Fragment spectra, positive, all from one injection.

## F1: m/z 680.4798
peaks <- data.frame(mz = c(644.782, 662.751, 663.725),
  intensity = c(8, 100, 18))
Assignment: Best ion formula, uncertain: C42H67NO4P+. Another ion of the same compound would help confirm this. Much of the strong signal is not assigned to this ion. tR 60.7 min.

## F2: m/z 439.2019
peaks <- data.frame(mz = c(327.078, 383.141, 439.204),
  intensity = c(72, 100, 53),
  label = c("C18H16O4P+", "C22H24O4P+", "precursor"))
Assignment: C26H32O4P+; most likely C26H31O4P as [M+H]+. No structure assigned. Confidence 0.78. tR 60.1 min.
Chance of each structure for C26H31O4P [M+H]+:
  bis(4-tert-butylphenyl) phenyl phosphate, CC(C)(C)c1ccc(OP(=O)(Oc2ccccc2)Oc2ccc(C(C)(C)C)cc2)cc1 30%
  bis(2-tert-butylphenyl) phenyl phosphate, CC(C)(C)c1ccccc1OP(=O)(Oc1ccccc1)Oc1ccccc1C(C)(C)C 12%
  (2,4-ditert-butylphenyl) diphenyl phosphate, CC(C)(C)c1ccc(OP(=O)(Oc2ccccc2)Oc2ccccc2)c(C(C)(C)C)c1 3%
  other 55%

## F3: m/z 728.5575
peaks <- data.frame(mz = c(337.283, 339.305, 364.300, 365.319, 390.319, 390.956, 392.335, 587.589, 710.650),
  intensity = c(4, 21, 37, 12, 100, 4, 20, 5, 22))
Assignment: Best ion formula, uncertain: C41H79NO7P+. This scan alone may not settle the call. tR 60.5 min.

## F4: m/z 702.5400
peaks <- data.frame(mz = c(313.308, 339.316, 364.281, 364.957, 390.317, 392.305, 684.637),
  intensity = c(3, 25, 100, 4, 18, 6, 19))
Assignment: Best ion formula, uncertain: C39H77NO7P+. tR 60.7 min.

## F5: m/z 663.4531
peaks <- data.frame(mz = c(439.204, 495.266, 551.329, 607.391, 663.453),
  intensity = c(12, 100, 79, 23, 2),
  label = c("C26H32O4P+", "C30H40O4P+", "C34H48O4P+", "C38H56O4P+", "precursor"))
Assignment: Likely Tris(2,4-di-tert-butylphenyl)phosphate, CC(C)(C)c1ccc(OP(=O)(Oc2ccc(C(C)(C)C)cc2C(C)(C)C)Oc2ccc(C(C)(C)C)cc2C(C)(C)C)c(C(C)(C)C)c1 (C42H63O4P, [M+H]+). Class: Organic phosphoric acids and derivatives. Confidence 0.80. tR 60.7 min.
Chance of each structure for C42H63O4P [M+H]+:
  Tris(2,4-di-tert-butylphenyl)phosphate, CC(C)(C)c1ccc(OP(=O)(Oc2ccc(C(C)(C)C)cc2C(C)(C)C)Oc2ccc(C(C)(C)C)cc2C(C)(C)C)c(C(C)(C)C)c1 80%
  tris(3,5-ditert-butylphenyl) phosphate, CC(C)(C)c1cc(OP(=O)(Oc2cc(C(C)(C)C)cc(C(C)(C)C)c2)Oc2cc(C(C)(C)C)cc(C(C)(C)C)c2)cc(C(C)(C)C)c1 4%
  other 16%

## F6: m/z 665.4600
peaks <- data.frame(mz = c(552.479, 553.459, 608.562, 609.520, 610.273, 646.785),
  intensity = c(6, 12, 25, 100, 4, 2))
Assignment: Best ion formula, uncertain: C42H64O4P+. The selected precursor is its M+2 isotope peak. tR 60.8 min.

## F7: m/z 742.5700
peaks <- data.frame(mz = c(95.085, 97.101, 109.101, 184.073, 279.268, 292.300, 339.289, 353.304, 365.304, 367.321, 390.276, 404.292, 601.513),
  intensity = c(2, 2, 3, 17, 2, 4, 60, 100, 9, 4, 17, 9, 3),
  label = c(NA, NA, NA, "C5H15NO4P+", NA, "C20H38N+", "C21H39O3+", "C22H41O3+", "C23H41O3+", NA, "C20H41NO4P+", "C21H43NO4P+", NA))
Assignment: Best ion formula, uncertain: C42H81NO7P+. tR 60.5 min.

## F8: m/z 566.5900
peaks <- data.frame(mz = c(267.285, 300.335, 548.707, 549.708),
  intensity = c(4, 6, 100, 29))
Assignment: Reads as inorganic or metal-containing ion. Confidence 0.65. tR 60.8 min.

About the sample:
Organism: Homo sapiens
Acquired on: LTQ Orbitrap Velos
Method: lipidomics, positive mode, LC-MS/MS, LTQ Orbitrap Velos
Material: primary human airway epithelial cells
Treatment: icMERS-CoV infection
Extract: MPLEx chloroform/methanol, lipid phase
Time: 12 h
Project: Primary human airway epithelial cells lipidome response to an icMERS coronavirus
